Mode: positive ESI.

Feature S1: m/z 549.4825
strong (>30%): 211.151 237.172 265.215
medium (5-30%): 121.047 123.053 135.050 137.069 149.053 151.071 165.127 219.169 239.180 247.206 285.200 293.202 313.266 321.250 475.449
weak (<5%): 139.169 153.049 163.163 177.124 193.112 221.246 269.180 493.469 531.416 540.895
Best ion formula, uncertain: C35H65O4+. This scan alone may not settle the call. Observed at 67.5 min.

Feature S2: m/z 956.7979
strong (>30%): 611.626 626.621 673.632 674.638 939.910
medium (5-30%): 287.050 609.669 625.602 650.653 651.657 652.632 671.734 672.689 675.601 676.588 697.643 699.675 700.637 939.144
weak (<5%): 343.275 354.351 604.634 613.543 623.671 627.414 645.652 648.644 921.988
Best ion formula, uncertain: C63H106NO5+. This scan alone may not settle the call. Observed at 67.5 min.
Fragment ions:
604.634 C41H82NO+
611.626 C40H83O3+
626.621 C43H80NO+
645.652 C44H85O2+
650.653 C46H84N+
651.657 C43H87O3+
673.632 C44H83NO3+•
674.638 C44H84NO3+
675.601 C47H79O2+
697.643 C47H85O3+
699.675 C51H87+

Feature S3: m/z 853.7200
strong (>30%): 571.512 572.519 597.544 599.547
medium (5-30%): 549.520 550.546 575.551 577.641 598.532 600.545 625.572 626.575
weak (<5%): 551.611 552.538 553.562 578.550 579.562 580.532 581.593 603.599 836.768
Ion formula C53H98NaO6+; adduct and structure open. This scan alone may not settle the call. Observed at 67.6 min.

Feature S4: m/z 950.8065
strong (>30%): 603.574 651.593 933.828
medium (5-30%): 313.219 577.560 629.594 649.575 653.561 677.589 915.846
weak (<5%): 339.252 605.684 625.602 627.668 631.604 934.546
Best ion formula, uncertain: C61H108NO6+. This scan alone may not settle the call. Observed at 67.8 min.

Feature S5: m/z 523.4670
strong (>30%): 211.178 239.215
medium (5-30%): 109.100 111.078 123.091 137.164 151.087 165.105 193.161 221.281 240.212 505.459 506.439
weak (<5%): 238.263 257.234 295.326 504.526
Ion formula C33H63O4+; adduct and structure open. This scan alone may not settle the call. Observed at 67.9 min.

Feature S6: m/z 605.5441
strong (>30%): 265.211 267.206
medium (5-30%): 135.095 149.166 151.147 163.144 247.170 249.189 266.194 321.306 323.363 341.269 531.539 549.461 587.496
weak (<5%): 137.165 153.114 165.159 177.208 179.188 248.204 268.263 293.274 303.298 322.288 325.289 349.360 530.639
Ion formula C39H73O4+; adduct and structure open. This scan alone may not settle the call. Observed at 67.9 min.

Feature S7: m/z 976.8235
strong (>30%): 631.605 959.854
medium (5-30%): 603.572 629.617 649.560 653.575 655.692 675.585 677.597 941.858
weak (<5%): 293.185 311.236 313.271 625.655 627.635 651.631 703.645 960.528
Best ion formula, uncertain: C63H110NO6+. Observed at 68.0 min.

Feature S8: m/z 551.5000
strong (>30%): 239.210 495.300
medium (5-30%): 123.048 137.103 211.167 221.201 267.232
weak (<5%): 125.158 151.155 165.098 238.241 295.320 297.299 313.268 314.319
Best ion formula, uncertain: C35H67O4+. This scan alone may not settle the call. Observed at 68.0 min.

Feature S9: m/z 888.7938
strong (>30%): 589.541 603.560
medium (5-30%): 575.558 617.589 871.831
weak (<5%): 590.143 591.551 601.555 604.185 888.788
Best ion formula, uncertain: C56H106NO6+. Observed at 68.0 min.

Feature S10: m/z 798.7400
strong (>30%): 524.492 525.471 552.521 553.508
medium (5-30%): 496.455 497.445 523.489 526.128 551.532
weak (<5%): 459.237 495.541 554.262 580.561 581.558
Best ion formula, uncertain: C49H98NO6+. What was isolated is the M+2 isotope of that ion. Observed at 68.1 min.

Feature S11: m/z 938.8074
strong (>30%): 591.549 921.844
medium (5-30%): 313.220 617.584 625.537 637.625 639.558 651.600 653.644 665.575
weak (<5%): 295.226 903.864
Best ion formula, uncertain: C60H108NO6+. Much of the strong signal is not assigned to this ion. Observed at 68.1 min.

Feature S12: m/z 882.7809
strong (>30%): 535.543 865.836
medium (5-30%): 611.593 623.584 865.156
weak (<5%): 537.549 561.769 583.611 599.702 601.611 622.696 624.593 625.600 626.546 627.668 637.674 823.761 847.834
Best ion formula, uncertain: C57H104NO5+. This scan alone may not settle the call. Much of the strong signal is not assigned to this ion. Observed at 68.2 min.

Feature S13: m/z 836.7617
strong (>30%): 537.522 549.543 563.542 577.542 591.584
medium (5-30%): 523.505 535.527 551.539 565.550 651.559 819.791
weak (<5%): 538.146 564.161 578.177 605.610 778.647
Best ion formula, uncertain: C52H102NO6+. This scan alone may not settle the call. Observed at 68.2 min.

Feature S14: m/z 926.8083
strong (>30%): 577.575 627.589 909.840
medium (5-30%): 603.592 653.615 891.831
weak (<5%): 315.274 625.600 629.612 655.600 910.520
Best ion formula, uncertain: C59H108NO6+. Much of the strong signal is not assigned to this ion. Observed at 68.3 min.

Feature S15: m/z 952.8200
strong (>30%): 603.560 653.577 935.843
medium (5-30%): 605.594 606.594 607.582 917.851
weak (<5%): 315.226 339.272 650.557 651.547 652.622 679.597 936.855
Ion formula C61H110NO6+; adduct and structure open. This scan alone may not settle the call. Observed at 68.3 min.

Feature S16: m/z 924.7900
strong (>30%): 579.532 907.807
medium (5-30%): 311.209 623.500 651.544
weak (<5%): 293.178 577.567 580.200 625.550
Ion formula C59H106NO6+; adduct and structure open. Likely class: Glycerolipids. This scan alone may not settle the call. Observed at 68.4 min.
Fragment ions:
577.567 C42H73+
623.500 C41H67O4+

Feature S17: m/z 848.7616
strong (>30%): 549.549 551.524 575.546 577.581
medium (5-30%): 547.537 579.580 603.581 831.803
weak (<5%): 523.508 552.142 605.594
Ion formula C53H102NO6+; adduct and structure open. This scan alone may not settle the call. Observed at 68.4 min.

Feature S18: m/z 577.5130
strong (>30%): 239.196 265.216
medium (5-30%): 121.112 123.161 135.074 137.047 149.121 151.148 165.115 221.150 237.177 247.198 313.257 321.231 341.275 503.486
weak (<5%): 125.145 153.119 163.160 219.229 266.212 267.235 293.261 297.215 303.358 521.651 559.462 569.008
Best ion formula, uncertain: C37H69O4+. This scan alone may not settle the call. Observed at 68.5 min.

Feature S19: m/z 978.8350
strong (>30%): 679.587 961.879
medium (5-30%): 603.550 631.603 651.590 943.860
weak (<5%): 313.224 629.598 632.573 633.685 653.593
Best ion formula, uncertain: C63H112NO6+. This scan alone may not settle the call. Much of the strong signal is not assigned to this ion. Observed at 68.5 min.

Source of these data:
Organism or sample type: Homo sapiens
Acquired on: LTQ Orbitrap Velos
Preparation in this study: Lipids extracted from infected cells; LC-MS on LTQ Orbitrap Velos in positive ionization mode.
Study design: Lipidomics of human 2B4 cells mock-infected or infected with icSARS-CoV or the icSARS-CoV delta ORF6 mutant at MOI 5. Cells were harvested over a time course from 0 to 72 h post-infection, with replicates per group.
This injection: strain: 2B4; method: lipidomics, positive ionization, LTQ Orbitrap Velos; dose: MOI 5; material: cells; treatment: icSARS-CoV infection; time: 24 h post-infection
Study: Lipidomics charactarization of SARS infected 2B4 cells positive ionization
Tags: proteomics
